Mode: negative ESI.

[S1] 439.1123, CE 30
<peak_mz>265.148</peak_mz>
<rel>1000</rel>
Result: Candidate ion formulas, none certain: C13H29O12P2-, score 0.12. tR 8.3 min.

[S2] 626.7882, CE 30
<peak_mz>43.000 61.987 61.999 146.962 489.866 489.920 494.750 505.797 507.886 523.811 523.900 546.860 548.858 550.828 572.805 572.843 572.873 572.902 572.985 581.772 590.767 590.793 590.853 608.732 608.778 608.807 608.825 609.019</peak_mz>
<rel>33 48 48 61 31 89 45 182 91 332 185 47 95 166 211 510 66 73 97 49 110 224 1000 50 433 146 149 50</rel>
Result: Neutral losses: H2O to 608.778, 2 H2O to 590.767. tR 10.1 min.

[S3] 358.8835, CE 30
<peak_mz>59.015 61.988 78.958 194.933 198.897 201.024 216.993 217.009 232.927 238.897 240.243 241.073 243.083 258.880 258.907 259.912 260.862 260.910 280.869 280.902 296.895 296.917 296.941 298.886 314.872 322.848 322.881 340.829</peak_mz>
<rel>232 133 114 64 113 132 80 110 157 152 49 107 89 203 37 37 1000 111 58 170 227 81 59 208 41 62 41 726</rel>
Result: By mass alone: 59.015 C2H3O2-. The spectrum may be mixed. tR 9.3 min.

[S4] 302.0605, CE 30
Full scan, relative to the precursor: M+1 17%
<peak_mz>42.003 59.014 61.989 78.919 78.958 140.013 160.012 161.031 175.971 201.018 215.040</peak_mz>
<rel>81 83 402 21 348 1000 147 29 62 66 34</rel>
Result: Candidate ion formulas, none certain: C8H17NO9P-, score 0.17. By mass alone: 59.014 C2H3O2-. tR 7.5 min.

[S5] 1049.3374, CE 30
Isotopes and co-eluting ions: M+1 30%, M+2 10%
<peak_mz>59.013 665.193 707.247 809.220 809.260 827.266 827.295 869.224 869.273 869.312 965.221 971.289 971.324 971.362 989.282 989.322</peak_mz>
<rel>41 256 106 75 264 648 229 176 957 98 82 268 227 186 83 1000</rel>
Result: Neutral losses: C2H4O2 to 989.322, C6H6 to 971.289, C6H12O6 to 869.273. tR 8.2 min.

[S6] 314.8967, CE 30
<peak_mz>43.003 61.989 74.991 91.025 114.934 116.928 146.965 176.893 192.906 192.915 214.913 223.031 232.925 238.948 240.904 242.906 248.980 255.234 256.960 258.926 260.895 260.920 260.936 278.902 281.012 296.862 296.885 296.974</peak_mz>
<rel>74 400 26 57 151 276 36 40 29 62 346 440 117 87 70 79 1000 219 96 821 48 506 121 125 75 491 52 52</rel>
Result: Reads as inorganic or metal-containing ion. A better scan would help confirm this. Estimated probability 0.76. tR 10.1 min.

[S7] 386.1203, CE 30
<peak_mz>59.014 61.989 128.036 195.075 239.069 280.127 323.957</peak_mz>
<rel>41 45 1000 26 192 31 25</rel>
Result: Ion formula probably C15H20N3O9-. Estimated probability 0.81. tR 7.4 min.
Peak assignments: 239.069 C10H11N2O5- loss of C5H9NO4; 128.036 C5H6NO3-; 59.014 C2H3O2-

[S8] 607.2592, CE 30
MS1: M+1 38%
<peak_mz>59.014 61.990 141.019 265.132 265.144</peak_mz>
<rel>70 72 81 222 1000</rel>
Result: Candidate ion formulas, none certain: C28H39N4O11-, score 0.08. By mass alone: 59.014 C2H3O2-. tR 7.3 min.

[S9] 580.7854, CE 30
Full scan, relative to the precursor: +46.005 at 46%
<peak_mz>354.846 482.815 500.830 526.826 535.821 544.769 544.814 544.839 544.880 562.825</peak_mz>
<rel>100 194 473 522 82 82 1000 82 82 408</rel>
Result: Neutral losses: HCl to 544.814, SO3 to 500.830. tR 9.9 min.

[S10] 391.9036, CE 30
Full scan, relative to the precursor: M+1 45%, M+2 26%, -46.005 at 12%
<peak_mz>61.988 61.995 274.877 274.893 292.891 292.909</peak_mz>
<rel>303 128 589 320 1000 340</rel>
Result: Reads as inorganic or metal-containing ion. Estimated probability 0.80. tR 8.2 min.

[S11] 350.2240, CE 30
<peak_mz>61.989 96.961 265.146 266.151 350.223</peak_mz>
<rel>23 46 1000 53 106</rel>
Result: Ion formula probably C22H28N3O-. Estimated probability 0.68. The spectrum may be mixed. tR 10.4 min.

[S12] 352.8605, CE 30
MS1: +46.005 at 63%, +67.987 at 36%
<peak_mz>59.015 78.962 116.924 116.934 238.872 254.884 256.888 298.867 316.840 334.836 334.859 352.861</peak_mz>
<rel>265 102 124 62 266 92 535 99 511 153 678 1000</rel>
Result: Neutral losses: 2 H2O to 316.840, H3PO4 to 254.884. By mass alone: 59.015 C2H3O2-. tR 9.7 min.

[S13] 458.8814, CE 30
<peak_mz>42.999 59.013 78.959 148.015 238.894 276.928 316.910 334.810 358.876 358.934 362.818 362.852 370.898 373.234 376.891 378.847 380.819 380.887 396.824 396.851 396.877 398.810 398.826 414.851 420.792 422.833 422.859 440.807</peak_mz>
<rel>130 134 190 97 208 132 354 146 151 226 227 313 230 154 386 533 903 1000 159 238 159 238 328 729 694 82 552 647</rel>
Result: Neutral losses: 2 H2O to 422.859. By mass alone: 59.013 C2H3O2-. The spectrum may be mixed. tR 8.8 min.

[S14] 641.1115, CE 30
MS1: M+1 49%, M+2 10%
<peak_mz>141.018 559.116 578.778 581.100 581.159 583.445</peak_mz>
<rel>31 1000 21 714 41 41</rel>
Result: Candidate ion formulas, none certain: C27H29O16S-, score 0.12. tR 7.9 min.

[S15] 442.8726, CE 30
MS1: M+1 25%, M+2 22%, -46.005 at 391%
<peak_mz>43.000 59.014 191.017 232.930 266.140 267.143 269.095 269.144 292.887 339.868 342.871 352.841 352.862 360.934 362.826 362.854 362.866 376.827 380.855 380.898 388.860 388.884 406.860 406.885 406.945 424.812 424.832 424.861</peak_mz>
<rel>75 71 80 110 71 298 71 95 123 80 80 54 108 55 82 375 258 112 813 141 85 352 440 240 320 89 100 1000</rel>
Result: Neutral losses: H2O to 424.861. By mass alone: 59.014 C2H3O2-. tR 9.9 min.

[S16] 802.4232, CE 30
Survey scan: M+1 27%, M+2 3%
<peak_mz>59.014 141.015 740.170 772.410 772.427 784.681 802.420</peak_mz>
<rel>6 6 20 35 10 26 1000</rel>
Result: Neutral losses: CH2O to 772.410. By mass alone: 59.014 C2H3O2-. tR 8.2 min.

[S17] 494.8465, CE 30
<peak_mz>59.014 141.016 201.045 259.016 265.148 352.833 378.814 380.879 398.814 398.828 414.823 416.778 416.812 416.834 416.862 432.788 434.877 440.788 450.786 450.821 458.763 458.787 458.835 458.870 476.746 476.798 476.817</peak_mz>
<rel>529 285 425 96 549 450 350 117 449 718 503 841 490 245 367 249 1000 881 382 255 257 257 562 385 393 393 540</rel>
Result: Neutral losses: HCl to 458.870. By mass alone: 59.014 C2H3O2-. The spectrum may be mixed. tR 9.5 min.

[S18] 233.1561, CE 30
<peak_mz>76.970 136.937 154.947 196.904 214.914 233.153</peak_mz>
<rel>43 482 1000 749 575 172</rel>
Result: Reads as inorganic or metal-containing ion. Estimated probability 0.80. The spectrum may be mixed. tR 9.8 min.

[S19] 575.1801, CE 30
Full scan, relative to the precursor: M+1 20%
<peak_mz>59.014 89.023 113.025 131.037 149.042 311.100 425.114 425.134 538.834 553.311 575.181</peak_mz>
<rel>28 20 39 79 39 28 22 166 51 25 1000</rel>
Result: Ion formula probably C21H35O18-. Estimated probability 0.74. tR 8.1 min.
Peak assignments: 575.181 C21H35O18- precursor; 425.134 C16H25O13- loss of C5H10O5; 425.114 C12H25O16- loss of C9H10O2; 311.100 C11H19O10-; 131.037 C5H7O4-; 113.025 C5H5O3-; 89.023 C3H5O3-; 59.014 C2H3O2-

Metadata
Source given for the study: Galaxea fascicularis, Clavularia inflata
MS platform: ABI Sciex 6600 TripleTOF
Study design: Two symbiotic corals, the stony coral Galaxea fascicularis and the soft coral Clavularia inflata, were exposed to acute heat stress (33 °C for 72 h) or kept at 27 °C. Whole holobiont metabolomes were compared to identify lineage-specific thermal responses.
This injection: time: 72 h; method: HILIC, negative mode; material: whole coral holobiont; treatment: heat stress (33 °C); chromatography: HILIC; ACQUITY UPLC BEH Amide (100 x 2.1mm,1.7um)
Data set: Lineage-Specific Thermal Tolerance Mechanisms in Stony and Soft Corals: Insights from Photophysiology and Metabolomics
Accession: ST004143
